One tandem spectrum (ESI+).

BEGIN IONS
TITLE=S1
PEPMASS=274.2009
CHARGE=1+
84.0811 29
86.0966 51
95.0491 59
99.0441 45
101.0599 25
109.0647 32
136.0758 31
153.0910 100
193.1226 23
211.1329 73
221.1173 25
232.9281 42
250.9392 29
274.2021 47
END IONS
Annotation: The ion is C14H28NO4+. A better scan would help confirm this. tR 1.8 min.
Annotated peaks: 95.0491 C6H7O+; 99.0441 C5H7O2+; 101.0599 C5H9O2+; 109.0647 C7H9O+; 193.1226 C12H17O2+ (loss of C2H11NO2); 211.1329 C12H19O3+ (loss of C2H9NO); 274.2021 C14H28NO4+ precursor

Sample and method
Organism: Homo sapiens
Mass spectrometer: Q Exactive
Extract: ethanol-water (9:1)
Method: C18 positive ESI, Q Exactive
Material: vagina
Clinical group: healthy
Study: Amerindians UrbanizationGradient
Tags: feces, urine, skin, urban
